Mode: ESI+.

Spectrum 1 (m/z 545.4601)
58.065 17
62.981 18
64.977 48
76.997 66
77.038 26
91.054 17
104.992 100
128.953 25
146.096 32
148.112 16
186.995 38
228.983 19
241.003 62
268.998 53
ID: Fragments with one fitting formula: 91.054 C7H7+, 77.038 C6H5+. Possible markers: 91.054 (benzyl or tropylium). Eluted at 21.7 min.

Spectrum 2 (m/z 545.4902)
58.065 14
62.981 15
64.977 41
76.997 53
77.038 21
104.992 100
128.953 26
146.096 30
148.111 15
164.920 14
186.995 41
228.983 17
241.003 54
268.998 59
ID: No confident match or formula. Eluted at 21.7 min.

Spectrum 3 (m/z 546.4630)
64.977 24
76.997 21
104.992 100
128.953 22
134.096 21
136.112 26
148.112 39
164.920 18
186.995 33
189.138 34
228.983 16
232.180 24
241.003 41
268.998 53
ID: Fragments with one fitting formula: 148.112 C10H14N+, 136.112 C9H14N+. Eluted at 21.8 min.

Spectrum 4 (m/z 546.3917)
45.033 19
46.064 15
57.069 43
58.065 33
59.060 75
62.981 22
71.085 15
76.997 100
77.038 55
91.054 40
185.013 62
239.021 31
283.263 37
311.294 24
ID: Fragments with one fitting formula: 91.054 C7H7+, 71.085 C5H11+, 58.065 C3H8N+. Possible markers: 91.054 (benzyl or tropylium). Eluted at 21.2 min.

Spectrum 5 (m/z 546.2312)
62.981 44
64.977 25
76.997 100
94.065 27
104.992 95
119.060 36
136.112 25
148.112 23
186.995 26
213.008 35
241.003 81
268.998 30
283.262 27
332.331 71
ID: Fragments with one fitting formula: 136.112 C9H14N+, 94.065 C6H8N+. Eluted at 21.4 min.

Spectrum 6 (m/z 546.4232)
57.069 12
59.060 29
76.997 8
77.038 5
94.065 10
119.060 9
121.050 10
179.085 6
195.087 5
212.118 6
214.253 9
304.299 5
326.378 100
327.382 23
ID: Fragments with one fitting formula: 121.050 C5H5N4+, 94.065 C6H8N+. Eluted at 20.9 min.

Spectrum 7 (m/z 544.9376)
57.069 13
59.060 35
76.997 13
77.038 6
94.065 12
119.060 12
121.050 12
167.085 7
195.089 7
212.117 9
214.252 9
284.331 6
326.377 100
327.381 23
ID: Fragments with one fitting formula: 94.065 C6H8N+. Eluted at 21.1 min.

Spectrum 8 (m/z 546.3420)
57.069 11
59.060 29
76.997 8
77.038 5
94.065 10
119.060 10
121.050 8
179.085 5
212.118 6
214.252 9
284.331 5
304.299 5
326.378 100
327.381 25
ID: Ion formula probably C31H48NO7+. The call may need more than this one scan. Some main peaks are unassigned, so the spectrum may be mixed. Eluted at 21.0 min.

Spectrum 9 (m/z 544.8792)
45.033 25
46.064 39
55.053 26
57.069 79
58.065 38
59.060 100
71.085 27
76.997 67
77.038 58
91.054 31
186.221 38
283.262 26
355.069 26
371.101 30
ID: Fragments with one fitting formula: 91.054 C7H7+, 71.085 C5H11+. Possible markers: 91.054 (benzyl or tropylium). Eluted at 20.9 min.

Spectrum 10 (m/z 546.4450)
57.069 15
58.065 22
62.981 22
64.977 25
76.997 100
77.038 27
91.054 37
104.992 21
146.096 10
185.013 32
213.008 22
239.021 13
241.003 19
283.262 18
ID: Fragments with one fitting formula: 91.054 C7H7+. Possible markers: 91.054 (benzyl or tropylium). Eluted at 21.4 min.

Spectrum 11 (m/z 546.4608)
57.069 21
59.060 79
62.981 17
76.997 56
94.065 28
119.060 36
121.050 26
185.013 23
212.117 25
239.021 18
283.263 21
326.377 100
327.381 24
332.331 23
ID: Fragments with one fitting formula: 94.065 C6H8N+. Eluted at 21.2 min.

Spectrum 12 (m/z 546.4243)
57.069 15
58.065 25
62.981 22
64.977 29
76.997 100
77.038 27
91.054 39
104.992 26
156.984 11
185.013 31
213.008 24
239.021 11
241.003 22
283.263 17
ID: Fragments with one fitting formula: 91.054 C7H7+. Possible markers: 91.054 (benzyl or tropylium). Eluted at 21.4 min.

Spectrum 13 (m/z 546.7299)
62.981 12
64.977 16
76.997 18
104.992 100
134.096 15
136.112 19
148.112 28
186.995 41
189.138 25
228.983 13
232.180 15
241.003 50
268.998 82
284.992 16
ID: Fragments with one fitting formula: 136.112 C9H14N+. Eluted at 21.7 min.

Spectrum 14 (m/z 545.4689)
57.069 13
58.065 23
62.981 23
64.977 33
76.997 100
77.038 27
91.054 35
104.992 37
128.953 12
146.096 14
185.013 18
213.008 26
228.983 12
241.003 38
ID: Fragments with one fitting formula: 91.054 C7H7+. Possible markers: 91.054 (benzyl or tropylium). Eluted at 21.4 min.

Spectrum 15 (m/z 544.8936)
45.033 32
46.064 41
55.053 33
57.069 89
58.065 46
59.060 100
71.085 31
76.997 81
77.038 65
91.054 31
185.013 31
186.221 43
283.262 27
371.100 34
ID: Fragments with one fitting formula: 91.054 C7H7+. Possible markers: 91.054 (benzyl or tropylium). Eluted at 21.0 min.

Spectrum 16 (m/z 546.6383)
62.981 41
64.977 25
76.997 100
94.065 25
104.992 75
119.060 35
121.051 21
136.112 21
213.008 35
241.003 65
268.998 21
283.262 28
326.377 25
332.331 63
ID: Fragments with one fitting formula: 121.051 C5H5N4+, 94.065 C6H8N+. Eluted at 21.4 min.

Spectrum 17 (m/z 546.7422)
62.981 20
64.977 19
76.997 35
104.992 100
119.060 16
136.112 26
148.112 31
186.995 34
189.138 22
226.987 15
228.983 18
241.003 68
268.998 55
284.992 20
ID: Fragments with one fitting formula: 136.112 C9H14N+. Eluted at 21.6 min.

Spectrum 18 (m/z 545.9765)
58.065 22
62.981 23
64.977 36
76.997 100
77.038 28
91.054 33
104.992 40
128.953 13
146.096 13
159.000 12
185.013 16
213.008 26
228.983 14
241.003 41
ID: Fragments with one fitting formula: 91.054 C7H7+. Possible markers: 91.054 (benzyl or tropylium). Eluted at 21.5 min.

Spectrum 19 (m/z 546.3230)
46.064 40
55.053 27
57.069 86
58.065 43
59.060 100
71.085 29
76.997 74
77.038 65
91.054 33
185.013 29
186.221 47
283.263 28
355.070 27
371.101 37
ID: Fragments with one fitting formula: 91.054 C7H7+, 58.065 C3H8N+. Possible markers: 91.054 (benzyl or tropylium). Eluted at 20.9 min.

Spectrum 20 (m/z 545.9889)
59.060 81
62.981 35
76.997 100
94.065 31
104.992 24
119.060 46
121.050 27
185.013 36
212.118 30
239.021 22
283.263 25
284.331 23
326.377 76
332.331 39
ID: Fragments with one fitting formula: 94.065 C6H8N+. Eluted at 21.3 min.

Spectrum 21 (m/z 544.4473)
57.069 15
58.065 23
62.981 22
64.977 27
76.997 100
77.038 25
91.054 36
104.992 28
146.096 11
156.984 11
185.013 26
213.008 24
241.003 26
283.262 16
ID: Fragments with one fitting formula: 91.054 C7H7+, 77.038 C6H5+. Possible markers: 91.054 (benzyl or tropylium). Eluted at 21.4 min.

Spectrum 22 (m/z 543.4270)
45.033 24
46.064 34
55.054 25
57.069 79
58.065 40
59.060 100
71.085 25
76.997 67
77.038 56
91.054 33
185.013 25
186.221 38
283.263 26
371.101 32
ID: Fragments with one fitting formula: 91.054 C7H7+, 58.065 C3H8N+. Possible markers: 91.054 (benzyl or tropylium). Eluted at 20.9 min.

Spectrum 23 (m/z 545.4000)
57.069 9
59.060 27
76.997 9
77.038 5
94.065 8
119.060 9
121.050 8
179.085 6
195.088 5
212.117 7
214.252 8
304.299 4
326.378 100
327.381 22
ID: Fragments with one fitting formula: 121.050 C5H5N4+, 94.065 C6H8N+. Eluted at 21.0 min.

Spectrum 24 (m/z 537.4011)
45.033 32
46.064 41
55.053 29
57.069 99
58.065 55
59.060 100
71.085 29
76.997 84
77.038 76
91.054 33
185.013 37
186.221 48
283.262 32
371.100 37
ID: Fragments with one fitting formula: 91.054 C7H7+, 71.085 C5H11+. Possible markers: 91.054 (benzyl or tropylium). Eluted at 21.0 min.

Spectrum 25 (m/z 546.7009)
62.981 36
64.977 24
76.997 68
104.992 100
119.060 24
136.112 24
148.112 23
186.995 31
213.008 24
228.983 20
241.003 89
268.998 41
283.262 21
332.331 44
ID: Fragments with one fitting formula: 136.112 C9H14N+. Eluted at 21.5 min.

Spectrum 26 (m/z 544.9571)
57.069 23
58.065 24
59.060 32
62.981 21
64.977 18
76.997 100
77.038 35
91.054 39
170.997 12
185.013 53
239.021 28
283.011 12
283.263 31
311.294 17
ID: Fragments with one fitting formula: 91.054 C7H7+, 58.065 C3H8N+. Possible markers: 91.054 (benzyl or tropylium). Eluted at 21.3 min.

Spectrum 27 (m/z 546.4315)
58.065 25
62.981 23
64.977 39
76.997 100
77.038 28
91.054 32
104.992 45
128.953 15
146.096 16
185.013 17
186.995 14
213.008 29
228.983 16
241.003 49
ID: Fragments with one fitting formula: 91.054 C7H7+, 77.038 C6H5+. Possible markers: 91.054 (benzyl or tropylium). Eluted at 21.5 min.

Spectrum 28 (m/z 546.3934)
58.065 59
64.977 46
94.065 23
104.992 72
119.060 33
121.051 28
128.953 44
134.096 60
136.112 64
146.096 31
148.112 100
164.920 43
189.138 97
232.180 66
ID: Fragments with one fitting formula: 136.112 C9H14N+, 121.051 C5H5N4+, 94.065 C6H8N+. Eluted at 21.9 min.

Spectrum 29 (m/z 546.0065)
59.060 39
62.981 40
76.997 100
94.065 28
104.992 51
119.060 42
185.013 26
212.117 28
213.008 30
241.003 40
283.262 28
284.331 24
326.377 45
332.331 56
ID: Fragments with one fitting formula: 94.065 C6H8N+, 59.060 C2H7N2+. Eluted at 21.3 min.

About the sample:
Species named by the depositors: Water
Preparation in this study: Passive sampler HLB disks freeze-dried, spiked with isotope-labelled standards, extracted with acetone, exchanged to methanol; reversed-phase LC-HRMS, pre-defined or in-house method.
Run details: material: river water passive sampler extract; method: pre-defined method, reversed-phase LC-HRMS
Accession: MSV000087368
